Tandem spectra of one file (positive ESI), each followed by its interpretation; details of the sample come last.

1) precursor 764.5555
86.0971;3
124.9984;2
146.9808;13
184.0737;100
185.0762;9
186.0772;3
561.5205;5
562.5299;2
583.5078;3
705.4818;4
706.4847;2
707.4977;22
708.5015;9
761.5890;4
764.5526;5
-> Best ion formula, uncertain: C42H80NNaO7P+. RT = 9.3 min.
Peak formulas, by exact mass: 146.9808: C2H5NaO4P+ | 561.5205: C35H70NaO3+ | 705.4818: C39H71NaO7P+ (C3H9N lost) | 707.4977: C39H73NaO7P+ (C3H7N lost) | 764.5526: precursor

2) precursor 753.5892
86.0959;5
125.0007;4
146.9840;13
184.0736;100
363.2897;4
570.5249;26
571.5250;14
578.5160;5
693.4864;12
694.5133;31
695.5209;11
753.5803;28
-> Best ion formula, uncertain: C41H83N2NaO6P+. Likely class: Sphingolipids. RT = 9.0 min.
Peak formulas, by exact mass: 86.0959: C5H12N+ | 146.9840: C4H4O4P+ | 694.5133: C38H74NNaO6P+ (C3H9N lost) | 753.5803: precursor

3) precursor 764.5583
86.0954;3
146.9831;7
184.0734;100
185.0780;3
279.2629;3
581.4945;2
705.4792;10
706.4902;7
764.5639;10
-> Best ion formula, uncertain: C42H80NNaO7P+. RT = 7.9 min.
Peak formulas, by exact mass: 705.4792: C39H71NaO7P+ (C3H9N lost) | 764.5639: precursor

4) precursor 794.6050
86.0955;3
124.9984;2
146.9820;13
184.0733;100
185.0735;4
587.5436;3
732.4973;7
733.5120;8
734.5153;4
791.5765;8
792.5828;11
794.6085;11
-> Best ion formula, uncertain: C46H85NO7P+. Likely class: Glycerophospholipids. RT = 9.3 min.
Peak formulas, by exact mass: 184.0733: C5H15NO4P+ | 794.6085: precursor

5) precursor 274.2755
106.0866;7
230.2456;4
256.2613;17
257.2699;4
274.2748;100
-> Best ion formula, uncertain: C16H36NO2+. RT = 5.7 min

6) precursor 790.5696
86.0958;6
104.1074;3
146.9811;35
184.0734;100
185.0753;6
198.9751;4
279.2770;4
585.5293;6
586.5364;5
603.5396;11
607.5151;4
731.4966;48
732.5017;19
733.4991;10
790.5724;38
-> Best ion formula, uncertain: C44H82NNaO7P+. Likely class: Glycerophospholipids. RT = 9.1 min.
Peak formulas, by exact mass: 86.0958: C5H12N+ | 146.9811: C2H5NaO4P+ | 586.5364: C42H68N+ | 603.5396: C42H69NO+• | 731.4966: C41H73NaO7P+ (C3H9N lost) | 790.5724: precursor

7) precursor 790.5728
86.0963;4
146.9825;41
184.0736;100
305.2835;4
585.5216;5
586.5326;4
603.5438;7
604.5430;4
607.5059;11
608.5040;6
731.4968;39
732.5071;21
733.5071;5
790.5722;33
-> Best ion formula, uncertain: C44H82NNaO7P+. Likely class: Glycerophospholipids. RT = 8.6 min.
Peak formulas, by exact mass: 86.0963: C5H12N+ | 146.9825: C2H5NaO4P+ | 305.2835: C21H37O+ | 731.4968: C41H73NaO7P+ (C3H9N lost) | 732.5071: C41H74NaO7P+• | 790.5722: precursor

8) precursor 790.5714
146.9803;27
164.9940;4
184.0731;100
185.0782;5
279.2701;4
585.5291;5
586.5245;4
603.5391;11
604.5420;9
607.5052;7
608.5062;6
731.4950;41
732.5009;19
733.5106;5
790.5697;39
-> Best ion formula, uncertain: C44H82NNaO7P+. Likely class: Glycerophospholipids. RT = 8.6 min.
Peak formulas, by exact mass: 603.5391: C42H69NO+• | 731.4950: C41H73NaO7P+ (C3H9N lost) | 733.5106: C41H75NaO7P+ (C3H7N lost) | 790.5697: precursor

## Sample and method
Instrument: maXis
Sample metadata: method: C18 RP-UHPLC, positive ESI, maXis Impact; run type: blank
Project: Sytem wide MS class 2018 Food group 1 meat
